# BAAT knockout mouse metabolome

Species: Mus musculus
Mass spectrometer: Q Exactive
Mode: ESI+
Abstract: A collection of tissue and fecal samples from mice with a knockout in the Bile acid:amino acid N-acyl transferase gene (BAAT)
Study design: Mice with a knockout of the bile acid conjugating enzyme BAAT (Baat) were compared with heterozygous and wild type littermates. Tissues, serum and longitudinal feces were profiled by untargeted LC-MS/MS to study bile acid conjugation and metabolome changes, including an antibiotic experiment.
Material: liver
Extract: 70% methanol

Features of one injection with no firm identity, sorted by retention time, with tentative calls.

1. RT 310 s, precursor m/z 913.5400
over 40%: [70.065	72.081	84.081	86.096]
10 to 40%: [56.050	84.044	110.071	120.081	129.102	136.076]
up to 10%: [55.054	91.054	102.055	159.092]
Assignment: Small ions: 159.092 C10H11N2+, 136.076 C8H10NO+, 110.071 C5H8N3+, 102.055 C4H8NO2+, 91.054 C7H7+, 86.096 C5H12N+, 84.081 C5H10N+, 84.044 C4H6NO+, 72.081 C4H10N+, 70.065 C4H8N+, 56.050 C3H6N+, 55.054 C4H7+. Commonly read as 136.076 (tyrosine immonium), 110.071 (histidine immonium), 86.096 (leucine or isoleucine immonium), though other structures fit. No formula scored well. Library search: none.

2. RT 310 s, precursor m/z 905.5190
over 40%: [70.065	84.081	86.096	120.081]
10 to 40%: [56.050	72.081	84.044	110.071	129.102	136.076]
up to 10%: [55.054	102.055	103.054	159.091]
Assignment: Small ions: 159.091 C10H11N2+, 136.076 C8H10NO+, 110.071 C5H8N3+, 103.054 C8H7+, 102.055 C4H8NO2+, 86.096 C5H12N+, 84.081 C5H10N+, 84.044 C4H6NO+, 72.081 C4H10N+, 70.065 C4H8N+, 56.050 C3H6N+, 55.054 C4H7+. Commonly read as 136.076 (tyrosine immonium), 110.071 (histidine immonium), 86.096 (leucine or isoleucine immonium), though other structures fit. No formula scored well. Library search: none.

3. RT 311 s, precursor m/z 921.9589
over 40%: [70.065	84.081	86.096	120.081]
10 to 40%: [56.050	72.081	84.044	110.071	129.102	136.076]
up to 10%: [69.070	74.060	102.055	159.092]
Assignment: Small ions: 159.092 C10H11N2+, 136.076 C8H10NO+, 110.071 C5H8N3+, 102.055 C4H8NO2+, 86.096 C5H12N+, 84.081 C5H10N+, 84.044 C4H6NO+, 74.060 C3H8NO+, 72.081 C4H10N+, 70.065 C4H8N+, 69.070 C5H9+, 56.050 C3H6N+. Commonly read as 136.076 (tyrosine immonium), 110.071 (histidine immonium), 86.096 (leucine or isoleucine immonium), though other structures fit. No formula scored well. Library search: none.

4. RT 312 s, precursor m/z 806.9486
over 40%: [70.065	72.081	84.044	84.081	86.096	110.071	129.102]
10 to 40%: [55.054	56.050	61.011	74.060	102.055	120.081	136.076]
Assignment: Small ions: 136.076 C8H10NO+, 110.071 C5H8N3+, 102.055 C4H8NO2+, 86.096 C5H12N+, 84.081 C5H10N+, 84.044 C4H6NO+, 74.060 C3H8NO+, 72.081 C4H10N+, 70.065 C4H8N+, 56.050 C3H6N+, 55.054 C4H7+. Commonly read as 136.076 (tyrosine immonium), 110.071 (histidine immonium), 84.081 (lysine or pipecolate immonium), though other structures fit. No formula scored well. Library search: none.

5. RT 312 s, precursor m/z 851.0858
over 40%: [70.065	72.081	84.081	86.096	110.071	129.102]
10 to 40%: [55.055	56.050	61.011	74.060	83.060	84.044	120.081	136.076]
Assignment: Small ions: 136.076 C8H10NO+, 110.071 C5H8N3+, 86.096 C5H12N+, 84.081 C5H10N+, 84.044 C4H6NO+, 83.060 C4H7N2+, 74.060 C3H8NO+, 72.081 C4H10N+, 70.065 C4H8N+, 56.050 C3H6N+, 55.055 C4H7+. Commonly read as 136.076 (tyrosine immonium), 110.071 (histidine immonium), 86.096 (leucine or isoleucine immonium), though other structures fit. No formula scored well. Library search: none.

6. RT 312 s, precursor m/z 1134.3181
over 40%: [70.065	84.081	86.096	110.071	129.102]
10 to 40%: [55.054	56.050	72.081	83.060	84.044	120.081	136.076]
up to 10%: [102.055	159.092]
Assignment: Small ions: 136.076 C8H10NO+, 110.071 C5H8N3+, 102.055 C4H8NO2+, 86.096 C5H12N+, 84.081 C5H10N+, 84.044 C4H6NO+, 83.060 C4H7N2+, 72.081 C4H10N+, 70.065 C4H8N+, 56.050 C3H6N+, 55.054 C4H7+. Commonly read as 136.076 (tyrosine immonium), 110.071 (histidine immonium), 86.096 (leucine or isoleucine immonium), though other structures fit. No formula scored well. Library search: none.

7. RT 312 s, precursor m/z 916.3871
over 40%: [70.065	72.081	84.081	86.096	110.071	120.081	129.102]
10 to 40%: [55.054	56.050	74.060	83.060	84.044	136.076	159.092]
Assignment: Small ions: 159.092 C10H11N2+, 136.076 C8H10NO+, 110.071 C5H8N3+, 86.096 C5H12N+, 84.081 C5H10N+, 84.044 C4H6NO+, 83.060 C4H7N2+, 74.060 C3H8NO+, 72.081 C4H10N+, 70.065 C4H8N+, 56.050 C3H6N+, 55.054 C4H7+. Commonly read as 136.076 (tyrosine immonium), 110.071 (histidine immonium), 86.096 (leucine or isoleucine immonium), though other structures fit. No formula scored well. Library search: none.

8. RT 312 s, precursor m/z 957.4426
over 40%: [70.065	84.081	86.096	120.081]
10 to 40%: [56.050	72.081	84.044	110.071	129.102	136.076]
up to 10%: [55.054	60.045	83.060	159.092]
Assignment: Small ions: 159.092 C10H11N2+, 136.076 C8H10NO+, 110.071 C5H8N3+, 86.096 C5H12N+, 84.081 C5H10N+, 84.044 C4H6NO+, 83.060 C4H7N2+, 72.081 C4H10N+, 70.065 C4H8N+, 60.045 C2H6NO+, 56.050 C3H6N+, 55.054 C4H7+. Commonly read as 136.076 (tyrosine immonium), 110.071 (histidine immonium), 86.096 (leucine or isoleucine immonium), though other structures fit. No formula scored well. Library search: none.

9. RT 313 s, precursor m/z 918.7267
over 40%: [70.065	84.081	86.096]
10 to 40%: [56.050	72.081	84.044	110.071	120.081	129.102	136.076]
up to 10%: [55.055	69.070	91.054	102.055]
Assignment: Small ions: 136.076 C8H10NO+, 110.071 C5H8N3+, 102.055 C4H8NO2+, 91.054 C7H7+, 86.096 C5H12N+, 84.081 C5H10N+, 84.044 C4H6NO+, 72.081 C4H10N+, 70.065 C4H8N+, 69.070 C5H9+, 56.050 C3H6N+, 55.055 C4H7+. Commonly read as 136.076 (tyrosine immonium), 110.071 (histidine immonium), 86.096 (leucine or isoleucine immonium), though other structures fit. No formula scored well. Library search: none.

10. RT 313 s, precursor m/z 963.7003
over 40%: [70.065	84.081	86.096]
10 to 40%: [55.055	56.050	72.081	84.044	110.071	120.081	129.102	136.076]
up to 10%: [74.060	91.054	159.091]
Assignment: Small ions: 159.091 C10H11N2+, 136.076 C8H10NO+, 110.071 C5H8N3+, 91.054 C7H7+, 86.096 C5H12N+, 84.081 C5H10N+, 84.044 C4H6NO+, 74.060 C3H8NO+, 72.081 C4H10N+, 70.065 C4H8N+, 56.050 C3H6N+, 55.055 C4H7+. Commonly read as 136.076 (tyrosine immonium), 110.071 (histidine immonium), 86.096 (leucine or isoleucine immonium), though other structures fit. No formula scored well. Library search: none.

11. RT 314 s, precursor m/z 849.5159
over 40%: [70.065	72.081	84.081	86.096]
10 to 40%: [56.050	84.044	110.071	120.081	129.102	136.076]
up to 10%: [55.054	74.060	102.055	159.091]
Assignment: Small ions: 159.091 C10H11N2+, 136.076 C8H10NO+, 110.071 C5H8N3+, 102.055 C4H8NO2+, 86.096 C5H12N+, 84.081 C5H10N+, 84.044 C4H6NO+, 74.060 C3H8NO+, 72.081 C4H10N+, 70.065 C4H8N+, 56.050 C3H6N+, 55.054 C4H7+. Commonly read as 110.071 (histidine immonium), 86.096 (leucine or isoleucine immonium), 84.081 (lysine or pipecolate immonium), though other structures fit. No formula scored well. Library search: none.

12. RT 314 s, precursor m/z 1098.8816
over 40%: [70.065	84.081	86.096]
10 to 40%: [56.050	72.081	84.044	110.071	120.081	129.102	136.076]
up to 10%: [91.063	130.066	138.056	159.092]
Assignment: Small ions: 159.092 C10H11N2+, 138.056 C7H8NO2+, 136.076 C8H10NO+, 130.066 C9H8N+, 110.071 C5H8N3+, 86.096 C5H12N+, 84.081 C5H10N+, 84.044 C4H6NO+, 72.081 C4H10N+, 70.065 C4H8N+, 56.050 C3H6N+. Commonly read as 136.076 (tyrosine immonium), 110.071 (histidine immonium), 86.096 (leucine or isoleucine immonium), though other structures fit. No formula scored well. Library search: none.

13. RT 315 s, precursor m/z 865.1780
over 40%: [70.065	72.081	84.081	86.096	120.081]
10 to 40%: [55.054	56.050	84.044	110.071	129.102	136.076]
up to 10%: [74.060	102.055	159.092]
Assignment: Small ions: 159.092 C10H11N2+, 136.076 C8H10NO+, 110.071 C5H8N3+, 102.055 C4H8NO2+, 86.096 C5H12N+, 84.081 C5H10N+, 84.044 C4H6NO+, 74.060 C3H8NO+, 72.081 C4H10N+, 70.065 C4H8N+, 56.050 C3H6N+, 55.054 C4H7+. Commonly read as 110.071 (histidine immonium), 86.096 (leucine or isoleucine immonium), 84.081 (lysine or pipecolate immonium), though other structures fit. No formula scored well. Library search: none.

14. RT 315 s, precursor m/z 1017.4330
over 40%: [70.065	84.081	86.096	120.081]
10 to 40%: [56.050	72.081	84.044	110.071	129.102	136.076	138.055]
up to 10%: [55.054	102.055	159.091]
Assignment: Small ions: 159.091 C10H11N2+, 138.055 C7H8NO2+, 136.076 C8H10NO+, 110.071 C5H8N3+, 102.055 C4H8NO2+, 86.096 C5H12N+, 84.081 C5H10N+, 84.044 C4H6NO+, 72.081 C4H10N+, 70.065 C4H8N+, 56.050 C3H6N+, 55.054 C4H7+. Commonly read as 110.071 (histidine immonium), 86.096 (leucine or isoleucine immonium), 84.081 (lysine or pipecolate immonium), though other structures fit. No formula scored well. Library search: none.

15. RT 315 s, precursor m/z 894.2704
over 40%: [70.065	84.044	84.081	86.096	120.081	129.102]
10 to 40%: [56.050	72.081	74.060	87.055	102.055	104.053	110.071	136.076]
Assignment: Small ions: 136.076 C8H10NO+, 110.071 C5H8N3+, 102.055 C4H8NO2+, 87.055 C3H7N2O+, 86.096 C5H12N+, 84.081 C5H10N+, 84.044 C4H6NO+, 74.060 C3H8NO+, 72.081 C4H10N+, 70.065 C4H8N+, 56.050 C3H6N+. Commonly read as 110.071 (histidine immonium), 86.096 (leucine or isoleucine immonium), 84.081 (lysine or pipecolate immonium), though other structures fit. No formula scored well. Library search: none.
